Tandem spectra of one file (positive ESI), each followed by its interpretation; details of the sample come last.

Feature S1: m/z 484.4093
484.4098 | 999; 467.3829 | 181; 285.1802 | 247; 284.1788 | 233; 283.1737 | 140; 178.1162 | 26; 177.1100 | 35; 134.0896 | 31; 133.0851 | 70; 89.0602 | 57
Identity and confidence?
Precursor loses NH3 to 467.3829. By mass alone: 89.0602 C4H9O2+. Often a marker: 89.0602 (polyethylene glycol unit); isomers are possible. It comes off at 130 s.

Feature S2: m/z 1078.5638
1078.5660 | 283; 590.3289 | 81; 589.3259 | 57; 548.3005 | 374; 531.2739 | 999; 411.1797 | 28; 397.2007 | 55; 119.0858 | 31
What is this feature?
Ion formula probably C66H80NO12+. This ion alone may not settle the call. Some main peaks are unassigned, so the spectrum may be mixed. It comes off at 136 s.

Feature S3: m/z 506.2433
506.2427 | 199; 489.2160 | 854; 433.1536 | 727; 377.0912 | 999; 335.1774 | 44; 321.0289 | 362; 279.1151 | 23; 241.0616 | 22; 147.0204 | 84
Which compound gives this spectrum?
C23H42NO7P2+; most likely C23H38O7P2 as [M+NH4]+. No structure assigned. Confidence 0.81. It comes off at 133 s.
Peak assignments: 147.0204 C5H8O3P+; 321.0289 C11H15O7P2+; 335.1774 C19H28O3P+; 377.0912 C15H23O7P2+; 433.1536 C19H31O7P2+; 489.2160 C23H39O7P2+; 506.2427 C23H42NO7P2+ precursor
Structure candidates for C23H38O7P2 [M+NH4]+, most likely first: CC(C)(C)c1cc(C(C)(C)C)c(OP2OCC3(CO2)COP(=O)(O)OC3)c(C(C)(C)C)c1 (in silico): 0.18; not listed: 0.82

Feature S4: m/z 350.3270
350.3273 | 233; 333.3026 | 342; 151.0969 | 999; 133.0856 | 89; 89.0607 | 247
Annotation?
Tentatively 2-[2-(2-tridecoxyethoxy)ethoxy]ethanol, CCCCCCCCCCCCCOCCOCCOCCO or a related isomer (C19H40O4, [M+NH4]+). Likely class: Organooxygen compounds. Confidence 0.51. It comes off at 145 s.
Peak assignments: 151.0969 C6H15O4+; 350.3273 C19H44NO4+ precursor
Structure candidates for C19H40O4 [M+NH4]+, most likely first: 2-[2-(2-tridecoxyethoxy)ethoxy]ethanol, CCCCCCCCCCCCCOCCOCCOCCO: 0.51; not listed: 0.49

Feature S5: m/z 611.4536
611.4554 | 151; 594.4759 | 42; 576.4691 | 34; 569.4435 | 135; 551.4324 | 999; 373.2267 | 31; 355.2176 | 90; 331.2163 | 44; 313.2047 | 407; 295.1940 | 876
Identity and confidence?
Precursor loses C2H2O to 569.4435, C2H4O2 to 551.4324. It comes off at 141 s.

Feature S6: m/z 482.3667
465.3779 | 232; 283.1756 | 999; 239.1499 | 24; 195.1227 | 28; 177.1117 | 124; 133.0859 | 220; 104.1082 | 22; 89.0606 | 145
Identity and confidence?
Ion formula probably C24H52NO8+. The call may need more than this one scan. Confidence 0.69. It comes off at 127 s.
Peak assignments: 89.0606 C4H9O2+; 133.0859 C6H13O3+; 177.1117 C8H17O4+; 283.1756 C12H27O7+
Structure candidates for C24H48O8 [M+NH4]+, most likely first: 3,6,9,12,15,18-Hexaoxatriacontanoic acid, CCCCCCCCCCCCOCCOCCOCCOCCOCCOCC(=O)O: 0.10; CCCCCCCCCCCCOC(=O)COCCOCCOCCOCCOCCO (in silico): 0.05; not listed: 0.85

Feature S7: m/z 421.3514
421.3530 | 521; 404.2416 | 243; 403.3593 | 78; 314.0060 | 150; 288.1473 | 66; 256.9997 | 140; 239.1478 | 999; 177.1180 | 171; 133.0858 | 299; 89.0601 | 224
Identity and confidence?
C23H49O6+; most likely C23H48O6 as [M+H]+. No structure assigned. Confidence 0.76. It comes off at 132 s.
Peak assignments: 239.1478 C10H23O6+; 421.3530 C23H49O6+ precursor
Structure candidates for C23H48O6 [M+H]+, most likely first: 2-[2-[2-[2-(2-tridecoxyethoxy)ethoxy]ethoxy]ethoxy]ethanol, CCCCCCCCCCCCCOCCOCCOCCOCCOCCO: 0.13; CCCCCCCCCC(CCC)OCCOCCOCCOCCOCCO: 0.06; CCC(CCCCCCOCCOCCOCCOCCOCCO)CC(C)C: 0.04; not listed: 0.77

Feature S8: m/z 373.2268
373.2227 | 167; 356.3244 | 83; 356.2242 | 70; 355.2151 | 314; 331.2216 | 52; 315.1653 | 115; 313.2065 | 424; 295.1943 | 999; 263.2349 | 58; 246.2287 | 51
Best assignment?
Formula candidates: C17H33N4O3S+ (57% of fragment height). Precursor loses H2O to 355.2151, C2H4O2 to 313.2065. It comes off at 140 s.

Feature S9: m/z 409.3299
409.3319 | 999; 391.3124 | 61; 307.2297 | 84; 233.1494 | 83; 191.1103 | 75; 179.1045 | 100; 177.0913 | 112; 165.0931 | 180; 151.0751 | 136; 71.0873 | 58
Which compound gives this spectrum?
Ion formula probably C25H45O4+. A better scan would help confirm this. It comes off at 124 s.

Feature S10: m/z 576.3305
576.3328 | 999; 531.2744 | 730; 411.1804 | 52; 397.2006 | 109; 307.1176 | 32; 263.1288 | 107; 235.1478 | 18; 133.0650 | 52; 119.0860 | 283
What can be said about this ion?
Formula candidates: C35H46NO6+ (97% of fragment height). Precursor loses C2H7N to 531.2744. By mass alone: 119.0860 C9H11+. It comes off at 135 s.

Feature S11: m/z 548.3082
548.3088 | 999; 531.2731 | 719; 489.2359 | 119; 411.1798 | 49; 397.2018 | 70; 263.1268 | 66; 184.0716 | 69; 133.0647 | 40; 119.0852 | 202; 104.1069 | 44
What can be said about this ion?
Precursor loses C3H9N to 489.2359. By mass alone: 119.0852 C9H11+, 104.1069 C5H14NO+. It comes off at 128 s.

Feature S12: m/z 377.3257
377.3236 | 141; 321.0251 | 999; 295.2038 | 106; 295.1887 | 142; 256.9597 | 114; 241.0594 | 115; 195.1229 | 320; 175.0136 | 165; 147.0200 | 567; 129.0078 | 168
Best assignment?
Ion formula probably C21H45O5+. It comes off at 137 s.

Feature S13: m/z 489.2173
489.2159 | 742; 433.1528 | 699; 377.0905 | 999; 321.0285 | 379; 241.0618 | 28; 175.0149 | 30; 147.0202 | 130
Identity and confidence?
Ion formula probably C23H39O7P2+. This ion alone may not settle the call. Confidence 0.75. It comes off at 133 s.
Peak assignments: 147.0202 C5H8O3P+; 321.0285 C11H15O7P2+; 377.0905 C15H23O7P2+; 433.1528 C19H31O7P2+; 489.2159 C23H39O7P2+ precursor

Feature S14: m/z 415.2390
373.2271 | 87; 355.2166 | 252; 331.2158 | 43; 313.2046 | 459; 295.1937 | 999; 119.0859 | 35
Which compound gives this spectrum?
Formula candidates: C27H31N2O2+ (93% of fragment height). Precursor loses C2H4O2 to 355.2166. It comes off at 140 s.

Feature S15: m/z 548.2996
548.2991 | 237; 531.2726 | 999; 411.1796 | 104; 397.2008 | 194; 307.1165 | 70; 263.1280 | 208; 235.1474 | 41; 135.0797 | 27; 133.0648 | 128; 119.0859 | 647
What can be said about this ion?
C33H42NO6+; most likely C33H38O6 as [M+NH4]+. No structure assigned. Confidence 0.90. It comes off at 138 s.
Peak assignments: 119.0859 C9H11+; 133.0648 C9H9O+; 235.1474 C18H19+; 263.1280 C15H19O4+; 307.1165 C16H19O6+; 397.2008 C24H29O5+; 411.1796 C24H27O6+; 531.2726 C33H39O6+; 548.2991 C33H42NO6+ precursor

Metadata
Organism: Homo sapiens
This injection: clinical group: stopped therapy within 6 months due to arthralgia; material: serum; treatment: aromatase inhibitor therapy; method: positive mode; time: 3 months
Project: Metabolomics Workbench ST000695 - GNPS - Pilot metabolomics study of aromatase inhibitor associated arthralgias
